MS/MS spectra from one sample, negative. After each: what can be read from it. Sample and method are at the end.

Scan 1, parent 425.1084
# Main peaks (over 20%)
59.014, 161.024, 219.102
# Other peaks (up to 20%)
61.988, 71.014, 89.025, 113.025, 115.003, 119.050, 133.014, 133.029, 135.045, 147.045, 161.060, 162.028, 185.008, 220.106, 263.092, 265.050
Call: Candidate ion formulas, none certain: C13H22N4O10P- 0.35. Small ions: 71.014 C3H3O2-, 59.014 C2H3O2-. Energy setting: 27.5.

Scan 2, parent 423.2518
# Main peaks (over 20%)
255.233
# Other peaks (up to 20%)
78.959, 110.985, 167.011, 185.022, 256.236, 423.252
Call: Peaks explained: 255.233 C16H31O2-, 167.011 C4H8O5P-, 110.985 CH4O4P-, 78.959 O3P-. [M-H]- of C20H41O7P; a weak lead is CCCCCCCCCCCCCCCC(=O)OCC(O)COP(=O)(O)OC or something close to it. Class: Glycerophospholipids. (p = 0.56). Energy setting: 27.5.
Ranked candidates for C20H41O7P [M-H]-: CCCCCCCCCCCCCCCC(=O)OCC(O)COP(=O)(O)OC (56%) | CCCCCCCCCCCCCCCC(=O)OC(CO)COP(=O)(O)OC (in silico) (4%) | (2-methoxy-3-phosphonooxypropyl) hexadecanoate, CCCCCCCCCCCCCCCC(=O)OCC(COP(=O)(O)O)OC (4%) | something else (36%)

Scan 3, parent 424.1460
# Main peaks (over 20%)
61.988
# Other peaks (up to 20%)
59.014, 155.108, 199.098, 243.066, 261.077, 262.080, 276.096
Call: Small ions: 155.108 C9H15O2-, 59.014 C2H3O2-. Energy setting: 27.5.

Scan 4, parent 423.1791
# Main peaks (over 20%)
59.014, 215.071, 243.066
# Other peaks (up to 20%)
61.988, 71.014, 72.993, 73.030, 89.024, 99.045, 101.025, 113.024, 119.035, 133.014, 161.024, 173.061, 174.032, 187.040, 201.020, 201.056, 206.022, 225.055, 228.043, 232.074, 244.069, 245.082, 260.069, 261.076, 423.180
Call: Fragments: 243.066 C14H11O4-, 215.071 C13H11O3-, 59.014 C2H3O2-. Best ion formula, uncertain: C21H23N6O4-. (p = 0.57). Energy setting: 27.5.

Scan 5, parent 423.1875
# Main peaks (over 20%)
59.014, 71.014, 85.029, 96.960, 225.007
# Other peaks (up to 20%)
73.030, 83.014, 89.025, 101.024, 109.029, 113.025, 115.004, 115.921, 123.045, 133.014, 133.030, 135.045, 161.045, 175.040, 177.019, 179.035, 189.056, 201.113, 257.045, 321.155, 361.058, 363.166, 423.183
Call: Fragments: 71.014 C3H3O2-, 59.014 C2H3O2-. Best ion formula, uncertain: C18H31O11-. (p = 0.59). Energy setting: 27.5.

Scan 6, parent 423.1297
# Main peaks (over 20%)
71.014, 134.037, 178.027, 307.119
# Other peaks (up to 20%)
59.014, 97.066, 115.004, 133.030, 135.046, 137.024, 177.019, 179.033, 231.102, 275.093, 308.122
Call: Peaks explained: 307.119 C16H19O6-, 115.004 C4H3O4-, 71.014 C3H3O2-. C20H23O10-; most likely C20H24O10 as [M-H]-. No structure assigned. (p = 0.86). Energy setting: 27.5.

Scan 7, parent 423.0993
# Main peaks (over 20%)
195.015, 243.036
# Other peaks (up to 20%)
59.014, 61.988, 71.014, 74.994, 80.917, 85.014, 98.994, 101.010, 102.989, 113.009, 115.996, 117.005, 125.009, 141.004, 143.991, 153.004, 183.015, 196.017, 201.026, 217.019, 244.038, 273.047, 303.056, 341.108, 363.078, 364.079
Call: Mass differences fit C2H4O2 to 363.078, C6H12O6 to 243.036. Small ions: 71.014 C3H3O2-. Energy setting: 27.5.

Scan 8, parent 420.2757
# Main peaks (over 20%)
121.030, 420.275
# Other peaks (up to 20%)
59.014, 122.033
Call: Best ion formula, uncertain: C24H38NO5-. (p = 0.78). Energy setting: 27.5.

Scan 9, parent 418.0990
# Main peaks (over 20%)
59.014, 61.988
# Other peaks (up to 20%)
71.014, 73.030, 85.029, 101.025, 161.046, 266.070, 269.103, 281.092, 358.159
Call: Small ions: 71.014 C3H3O2-, 59.014 C2H3O2-. Energy setting: 27.5.

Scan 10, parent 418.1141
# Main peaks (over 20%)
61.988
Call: Not annotated. Energy setting: 27.5.

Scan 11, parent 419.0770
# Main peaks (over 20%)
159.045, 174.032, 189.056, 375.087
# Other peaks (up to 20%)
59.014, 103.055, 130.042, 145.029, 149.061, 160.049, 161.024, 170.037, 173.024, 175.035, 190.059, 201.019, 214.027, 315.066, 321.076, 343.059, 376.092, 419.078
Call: Fragment formulas: 375.087 C22H15O6-, 189.056 C11H9O3-, 159.045 C10H7O2-, 59.014 C2H3O2-. Best ion formula, uncertain: C23H15O8-. (p = 0.82). Energy setting: 27.5.

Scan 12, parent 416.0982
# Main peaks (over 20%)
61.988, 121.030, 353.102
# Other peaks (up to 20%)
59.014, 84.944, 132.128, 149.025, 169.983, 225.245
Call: Fragments: 149.025 C8H5O3-, 121.030 C7H5O2-. Best ion formula, uncertain: C20H18NO9-. (p = 0.54). Energy setting: 27.5.

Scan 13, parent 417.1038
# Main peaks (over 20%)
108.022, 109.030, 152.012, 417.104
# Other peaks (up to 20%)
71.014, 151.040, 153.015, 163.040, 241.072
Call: [M-H]- of C17H22O12; a weak lead is O=C(O)c1cc(OC2OCC(O)C(O)C2OC2OCC(O)(CO)C2O)ccc1O or something close to it. (p = 0.52). Energy setting: 27.5.
Ranked candidates for C17H22O12 [M-H]-: O=C(O)c1cc(OC2OCC(O)C(O)C2OC2OCC(O)(CO)C2O)ccc1O (30%) | something else (70%)

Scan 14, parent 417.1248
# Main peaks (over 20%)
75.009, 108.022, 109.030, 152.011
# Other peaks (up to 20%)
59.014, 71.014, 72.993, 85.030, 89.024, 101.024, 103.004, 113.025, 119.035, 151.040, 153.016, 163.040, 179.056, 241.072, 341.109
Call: Small ions: 109.030 C6H5O2-, 89.024 C3H5O3-, 75.009 C2H3O3-. Energy setting: 27.5.

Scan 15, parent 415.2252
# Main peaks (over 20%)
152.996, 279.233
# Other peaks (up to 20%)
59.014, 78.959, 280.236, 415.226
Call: Fragment formulas: 279.233 C18H31O2-, 152.996 C3H6O5P-, 78.959 O3P-. [M-H]- of C21H37O6P; a weak lead is CPA(18:2(9Z,12Z)/0:0), CCCCCC=CCC=CCCCCCCCC(=O)OCC1COP(=O)(O)O1 or something close to it. (p = 0.69). Energy setting: 27.5.
Ranked candidates for C21H37O6P [M-H]-: CPA(18:2(9Z,12Z)/0:0), CCCCCC=CCC=CCCCCCCCC(=O)OCC1COP(=O)(O)O1 (69%) | something else (31%)

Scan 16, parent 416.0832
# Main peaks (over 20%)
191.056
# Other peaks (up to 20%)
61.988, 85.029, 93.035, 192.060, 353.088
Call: Fragments: 191.056 C7H11O6-, 85.029 C4H5O2-. Best ion formula, uncertain: C16H18NO12-. (p = 0.78). Energy setting: 27.5.

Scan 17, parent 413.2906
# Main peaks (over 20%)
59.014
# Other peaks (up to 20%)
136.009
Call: C23H41O6-; most likely C23H42O6 as [M-H]-. No structure assigned. (p = 0.90). Energy setting: 27.5.

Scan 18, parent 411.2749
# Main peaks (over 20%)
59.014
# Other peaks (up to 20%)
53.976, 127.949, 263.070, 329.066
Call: C23H39O6-; most likely C23H40O6 as [M-H]-. No structure assigned. (p = 0.80). Energy setting: 27.5.

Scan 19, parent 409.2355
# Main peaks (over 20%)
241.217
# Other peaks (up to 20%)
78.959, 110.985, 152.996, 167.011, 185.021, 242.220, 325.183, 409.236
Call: C19H38O7P-; most likely C19H39O7P as [M-H]-. No structure assigned. Class: Glycerophospholipids. (p = 0.81). Energy setting: 27.5.
Ranked candidates for C19H39O7P [M-H]-: CCCCCCCCCCCCCCC(=O)OCC(O)COP(=O)(O)OC (in silico) (12%) | CCC(C)CCCCCCCCCCC(=O)OCC(O)COP(=O)(O)OC (in silico) (5%) | something else (83%)

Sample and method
Species named by the depositors: Ficus carica
Acquired on: Q Exactive
Project: Reference metabolome of Ficus carica, several tissues, redundant spectra removed
